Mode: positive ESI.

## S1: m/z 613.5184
• 91.054 171 C7H7+
• 93.070 112 C7H9+
• 95.085 310 C7H11+
• 105.070 160 C8H9+
• 109.101 195 C8H13+
• 119.085 233 C9H11+
• 133.101 186 C10H13+
• 203.180 218 C15H23+
• 327.289 999 C20H39O3+
• 613.519 426 C40H69O4+ (precursor)
Annotation: Ion formula probably C40H69O4+. Eluted at 16.1 min.

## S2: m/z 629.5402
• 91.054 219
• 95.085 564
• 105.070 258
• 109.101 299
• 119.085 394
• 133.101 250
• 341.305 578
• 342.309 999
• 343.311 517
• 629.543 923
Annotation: Ion formula probably C41H71O4+. The selected precursor is its M+2 isotope peak. Eluted at 17.1 min.

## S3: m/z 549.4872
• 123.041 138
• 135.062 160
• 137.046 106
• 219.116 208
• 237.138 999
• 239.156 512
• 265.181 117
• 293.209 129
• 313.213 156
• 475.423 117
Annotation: The ion is C35H65O4+. A better scan would help confirm this. Eluted at 14.8 min.

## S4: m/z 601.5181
• 95.085 497 C7H11+
• 97.101 171 C7H13+
• 109.101 284 C8H13+
• 121.101 224 C9H13+
• 123.117 129 C9H15+
• 135.117 222 C10H15+
• 137.133 123 C10H17+
• 149.133 142 C11H17+
• 265.253 195 C18H33O+
• 601.519 999 C39H69O4+ (precursor)
Annotation: Likely formula C39H70O5 ([M+H-H2O]+, ion C39H69O4+). Eluted at 15.5 min.

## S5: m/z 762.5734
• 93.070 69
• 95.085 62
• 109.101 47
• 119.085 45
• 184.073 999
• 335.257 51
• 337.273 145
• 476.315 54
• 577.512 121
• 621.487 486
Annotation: Low-mass fragments fit 95.085 C7H11+, 93.070 C7H9+. Eluted at 16.5 min.

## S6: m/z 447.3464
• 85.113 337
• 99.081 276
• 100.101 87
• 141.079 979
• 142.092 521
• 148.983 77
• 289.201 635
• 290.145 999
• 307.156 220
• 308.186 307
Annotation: Ion formula probably C28H47O4+. Much of the strong signal is not assigned to this ion. Eluted at 15.3 min.

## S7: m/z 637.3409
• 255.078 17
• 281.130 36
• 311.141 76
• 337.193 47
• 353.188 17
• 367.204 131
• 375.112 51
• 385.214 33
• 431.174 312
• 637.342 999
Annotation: Formula candidates: C34H55O7P2+ (98% of fragment height). Top candidate: [M+H]+ of C34H54O7P2. Under C34H55O7P2+: main product ions: 431.174 C20H33O6P2+, 375.112 C16H25O6P2+, 367.204 C20H32O4P+, 353.188 C19H30O4P+, 337.193 C19H30O3P+, 311.141 C16H24O4P+, 281.130 C15H22O3P+, 255.078 C12H16O4P+. Eluted at 15.6 min.

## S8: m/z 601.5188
• 93.070 241 C7H9+
• 95.085 341 C7H11+
• 107.085 188 C8H11+
• 109.101 233 C8H13+
• 121.101 220 C9H13+
• 123.117 144 C9H15+
• 135.117 137 C10H15+
• 205.195 167 C15H25+
• 313.274 999 C19H37O3+
• 601.519 519 C39H69O4+ (precursor)
Annotation: Ion formula probably C39H69O4+. Eluted at 16.4 min.

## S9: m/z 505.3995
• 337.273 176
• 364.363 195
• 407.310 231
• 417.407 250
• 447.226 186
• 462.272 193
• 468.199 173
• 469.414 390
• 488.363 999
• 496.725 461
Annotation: Ion formula probably C30H53N2O4+. A better scan would help confirm this. Eluted at 15.7 min.

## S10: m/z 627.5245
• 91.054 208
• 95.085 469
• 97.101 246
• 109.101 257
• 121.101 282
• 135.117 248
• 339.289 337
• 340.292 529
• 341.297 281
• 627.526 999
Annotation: Ion formula probably C41H69O4+. The selected precursor is its M+2 isotope peak. Eluted at 15.2 min.

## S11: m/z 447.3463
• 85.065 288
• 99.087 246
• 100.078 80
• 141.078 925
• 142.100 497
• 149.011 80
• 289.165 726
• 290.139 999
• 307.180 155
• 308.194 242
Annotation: Ion formula probably C28H47O4+. A better scan would help confirm this. Much of the strong signal is not assigned to this ion. Eluted at 15.5 min.

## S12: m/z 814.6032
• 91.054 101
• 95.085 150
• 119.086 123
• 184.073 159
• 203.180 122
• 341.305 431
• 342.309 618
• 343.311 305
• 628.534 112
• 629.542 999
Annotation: Low-mass fragments fit 119.086 C9H11+, 95.085 C7H11+, 91.054 C7H7+. Eluted at 17.4 min.

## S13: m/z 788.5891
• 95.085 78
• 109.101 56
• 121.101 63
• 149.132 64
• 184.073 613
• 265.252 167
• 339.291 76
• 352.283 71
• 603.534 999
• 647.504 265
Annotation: Low-mass fragments fit 149.132 C11H17+, 121.101 C9H13+, 109.101 C8H13+, 95.085 C7H11+. Eluted at 17.1 min.

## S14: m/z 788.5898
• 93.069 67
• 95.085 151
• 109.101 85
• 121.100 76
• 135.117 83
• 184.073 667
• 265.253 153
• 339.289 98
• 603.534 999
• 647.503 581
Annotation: Low-mass fragments fit 135.117 C10H15+, 121.100 C9H13+, 109.101 C8H13+, 95.085 C7H11+, 93.069 C7H9+. Eluted at 17.2 min.

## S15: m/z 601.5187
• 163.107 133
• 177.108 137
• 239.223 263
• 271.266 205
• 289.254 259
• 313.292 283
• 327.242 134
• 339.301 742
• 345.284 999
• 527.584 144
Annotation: The ion is C39H69O4+. A better scan would help confirm this. Much of the strong signal is not assigned to this ion. Eluted at 15.8 min.

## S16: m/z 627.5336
• 91.054 173 C7H7+
• 93.070 116 C7H9+
• 95.085 285 C7H11+
• 105.070 154 C8H9+
• 109.101 192 C8H13+
• 119.085 227 C9H11+
• 133.101 188 C10H13+
• 203.179 216 C15H23+
• 341.305 999 C21H41O3+
• 627.534 392 C41H71O4+ (precursor)
Annotation: Ion formula probably C41H71O4+. Eluted at 17.2 min.

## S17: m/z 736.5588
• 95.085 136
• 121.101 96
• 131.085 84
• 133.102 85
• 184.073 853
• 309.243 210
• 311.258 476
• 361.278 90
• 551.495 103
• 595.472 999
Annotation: Low-mass fragments fit 133.102 C10H13+, 131.085 C10H11+, 121.101 C9H13+, 95.085 C7H11+. Eluted at 15.8 min.

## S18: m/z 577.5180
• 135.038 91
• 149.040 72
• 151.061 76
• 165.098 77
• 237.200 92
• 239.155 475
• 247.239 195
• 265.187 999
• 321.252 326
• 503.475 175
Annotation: The ion is C37H69O4+. A better scan would help confirm this. Eluted at 17.1 min.

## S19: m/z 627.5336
• 91.054 175 C7H7+
• 95.085 312 C7H11+
• 105.070 150 C8H9+
• 109.101 192 C8H13+
• 119.085 232 C9H11+
• 123.117 116 C9H15+
• 133.101 185 C10H13+
• 203.179 211 C15H23+
• 341.305 999 C21H41O3+
• 627.535 387 C41H71O4+ (precursor)
Annotation: Ion formula probably C41H71O4+. Eluted at 17.0 min.

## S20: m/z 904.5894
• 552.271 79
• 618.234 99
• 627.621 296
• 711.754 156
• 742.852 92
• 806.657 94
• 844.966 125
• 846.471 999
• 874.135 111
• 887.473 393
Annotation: Ion formula probably C47H87NO13P+. A better scan would help confirm this. Much of the strong signal is not assigned to this ion. Eluted at 17.0 min.

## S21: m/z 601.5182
• 95.085 466 C7H11+
• 97.101 158 C7H13+
• 109.101 260 C8H13+
• 121.101 240 C9H13+
• 123.117 133 C9H15+
• 135.117 224 C10H15+
• 137.133 113 C10H17+
• 149.133 122 C11H17+
• 265.253 168 C18H33O+
• 601.519 999 C39H69O4+ (precursor)
Annotation: Likely formula C39H70O5 ([M+H-H2O]+, ion C39H69O4+). Eluted at 15.6 min.

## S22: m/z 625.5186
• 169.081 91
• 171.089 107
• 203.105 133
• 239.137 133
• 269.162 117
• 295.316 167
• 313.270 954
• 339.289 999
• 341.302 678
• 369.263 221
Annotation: The ion is C41H69O4+. A better scan would help confirm this. Eluted at 15.9 min.

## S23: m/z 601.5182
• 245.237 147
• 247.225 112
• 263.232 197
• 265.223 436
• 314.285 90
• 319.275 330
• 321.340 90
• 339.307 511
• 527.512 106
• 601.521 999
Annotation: Ion formula probably C39H69O4+. A better scan would help confirm this. Eluted at 15.6 min.

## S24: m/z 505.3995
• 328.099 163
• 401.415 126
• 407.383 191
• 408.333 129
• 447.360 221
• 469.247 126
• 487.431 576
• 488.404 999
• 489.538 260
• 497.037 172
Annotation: Ion formula probably C30H53N2O4+. A better scan would help confirm this. Much of the strong signal is not assigned to this ion. Eluted at 15.4 min.

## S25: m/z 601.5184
• 93.070 444 C7H9+
• 95.085 595 C7H11+
• 107.085 287 C8H11+
• 109.101 369 C8H13+
• 121.101 362 C9H13+
• 135.117 238 C10H15+
• 177.164 206 C13H21+
• 313.274 818 C19H37O3+
• 341.305 999 C21H41O3+
• 601.519 849 C39H69O4+ (precursor)
Annotation: Ion formula probably C39H69O4+. Eluted at 16.7 min.

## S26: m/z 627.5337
• 91.054 187 C7H7+
• 95.085 321 C7H11+
• 97.101 124 C7H13+
• 105.070 164 C8H9+
• 109.101 190 C8H13+
• 119.086 250 C9H11+
• 133.101 195 C10H13+
• 203.180 233 C15H23+
• 341.305 999 C21H41O3+
• 627.535 461 C41H71O4+ (precursor)
Annotation: Ion formula probably C41H71O4+. Eluted at 17.3 min.

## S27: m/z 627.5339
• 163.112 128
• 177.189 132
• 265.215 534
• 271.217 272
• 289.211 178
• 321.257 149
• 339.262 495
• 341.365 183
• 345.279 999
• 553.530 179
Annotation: The ion is C41H71O4+. Eluted at 16.1 min.

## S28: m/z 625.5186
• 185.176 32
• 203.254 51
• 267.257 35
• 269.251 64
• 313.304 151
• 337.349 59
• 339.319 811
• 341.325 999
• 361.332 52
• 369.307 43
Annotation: The ion is C41H69O4+. A better scan would help confirm this. Much of the strong signal is not assigned to this ion. Eluted at 15.8 min.

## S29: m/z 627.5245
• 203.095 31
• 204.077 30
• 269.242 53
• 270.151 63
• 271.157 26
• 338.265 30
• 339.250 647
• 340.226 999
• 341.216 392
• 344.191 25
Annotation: Ion formula probably C41H69O4+. The selected precursor is its M+2 isotope peak. Eluted at 15.2 min.

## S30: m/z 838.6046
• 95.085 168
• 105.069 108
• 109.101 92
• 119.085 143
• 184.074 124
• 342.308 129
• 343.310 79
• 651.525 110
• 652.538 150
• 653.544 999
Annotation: Low-mass fragments fit 119.085 C9H11+, 109.101 C8H13+, 105.069 C8H9+, 95.085 C7H11+. Eluted at 17.0 min.

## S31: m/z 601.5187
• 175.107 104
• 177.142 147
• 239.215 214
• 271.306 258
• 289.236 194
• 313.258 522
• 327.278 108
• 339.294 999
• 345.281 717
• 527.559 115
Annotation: Ion formula probably C39H69O4+. Much of the strong signal is not assigned to this ion. Eluted at 16.0 min.

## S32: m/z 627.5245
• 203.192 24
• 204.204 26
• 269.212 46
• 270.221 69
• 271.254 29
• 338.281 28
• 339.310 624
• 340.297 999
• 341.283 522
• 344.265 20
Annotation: Ion formula probably C41H69O4+. Eluted at 15.3 min.

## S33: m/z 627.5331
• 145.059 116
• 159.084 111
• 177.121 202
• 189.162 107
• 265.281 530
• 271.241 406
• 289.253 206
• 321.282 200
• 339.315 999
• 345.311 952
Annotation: Ion formula probably C41H71O4+. Much of the strong signal is not assigned to this ion. Eluted at 16.2 min.

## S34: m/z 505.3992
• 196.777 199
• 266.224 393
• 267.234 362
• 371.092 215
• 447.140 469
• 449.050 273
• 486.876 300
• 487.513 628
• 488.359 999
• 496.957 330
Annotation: Ion formula probably C30H53N2O4+. A better scan would help confirm this. Eluted at 15.0 min.

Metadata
Source: Homo sapiens
MS platform: LTQ Orbitrap Velos
Method: positive ion mode lipidomics, LC-MS/MS
Strain: Huh7 cell line
Treatment: mock infection
Time: 48 h post infection
Material: cultured cells (lipid extract)
Dataset: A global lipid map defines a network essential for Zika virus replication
Keywords: lipidomics, Zika virus
